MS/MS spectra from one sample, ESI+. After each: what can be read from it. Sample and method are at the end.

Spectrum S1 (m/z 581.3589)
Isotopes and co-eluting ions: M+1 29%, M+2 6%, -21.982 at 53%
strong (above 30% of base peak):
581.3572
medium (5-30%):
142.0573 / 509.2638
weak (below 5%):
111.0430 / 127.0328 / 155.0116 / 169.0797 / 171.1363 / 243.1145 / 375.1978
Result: Not annotated. Retention 515 s. Collision energy 44.

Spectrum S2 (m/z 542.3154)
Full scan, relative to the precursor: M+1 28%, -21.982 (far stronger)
strong (above 30% of base peak):
104.1057 [C5H14NO+]
medium (5-30%):
146.9781 / 184.0706 [C9H12O4+•] / 483.2394
weak (below 5%):
124.9993 / 125.0098 / 135.1141 / 162.9435 / 337.2821 / 483.2788
Result: Likely the lipid LPC 18:2 (C26H50NO7P, [M+Na]+). Retention 510 s. Collision energy 41.

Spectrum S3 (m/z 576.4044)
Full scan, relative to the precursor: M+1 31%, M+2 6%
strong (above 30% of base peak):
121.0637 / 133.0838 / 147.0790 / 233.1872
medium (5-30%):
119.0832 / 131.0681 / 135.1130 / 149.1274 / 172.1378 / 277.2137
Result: Low-mass fragments fit 149.1274 C6H17N2O2+. Retention 512 s. Collision energy 44.

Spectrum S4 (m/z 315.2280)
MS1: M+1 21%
strong (above 30% of base peak):
109.0632 [C7H9O+]
medium (5-30%):
107.0848 [C8H11+] / 123.0782 / 147.1145 / 197.1300 [C15H17+] / 279.2180 / 297.2141 / 315.2271 [C21H31O2+ precursor]
weak (below 5%):
145.0992 [C11H13+] / 229.1544
Result: Tentative composition C21H31O2+. Possibly formed in the source. Retention 512 s. Collision energy 23.

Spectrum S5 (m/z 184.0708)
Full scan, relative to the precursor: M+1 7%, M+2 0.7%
strong (above 30% of base peak):
124.9982 [C2H6O4P+] / 184.0710 [C5H15NO4P+ precursor]
medium (5-30%):
104.1029 / 126.0021 / 166.0596
Result: Ion formula C5H15NO4P+; adduct and structure open. A better scan would help confirm this. Retention 504 s. Collision energy 12.

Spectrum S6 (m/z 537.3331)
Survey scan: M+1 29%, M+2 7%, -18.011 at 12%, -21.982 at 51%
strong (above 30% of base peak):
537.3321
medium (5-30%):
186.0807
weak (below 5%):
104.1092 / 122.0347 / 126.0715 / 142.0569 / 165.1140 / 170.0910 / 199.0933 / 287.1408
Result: Tentative composition C28H50NaO8+. Another ion of the same compound would help confirm this. Retention 510 s. Collision energy 41.

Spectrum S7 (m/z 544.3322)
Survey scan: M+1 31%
strong (above 30% of base peak):
104.1059 [C5H14NO+] / 184.0708 [C5H15NO4P+]
medium (5-30%):
124.9966
weak (below 5%):
135.1132 / 146.9762 / 166.0595 / 185.0719
Result: Likely the lipid LPC 20:4 (C28H50NO7P, [M+H]+). Retention 509 s. Collision energy 41.

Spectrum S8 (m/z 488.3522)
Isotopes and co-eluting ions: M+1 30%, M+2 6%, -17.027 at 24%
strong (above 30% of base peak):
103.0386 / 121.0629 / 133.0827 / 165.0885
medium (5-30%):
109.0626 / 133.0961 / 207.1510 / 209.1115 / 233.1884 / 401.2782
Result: Low-mass fragments fit 133.0961 C5H13N2O2+, 103.0386 C4H7O3+. Retention 518 s. Collision energy 36.6.

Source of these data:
Species: Homo sapiens
Acquired on: Agilent 6550 QTOF
Run details: material: follicular fluid; method: RPLC positive mode; sample source: Follicular fluid; fertility status: Control
Study: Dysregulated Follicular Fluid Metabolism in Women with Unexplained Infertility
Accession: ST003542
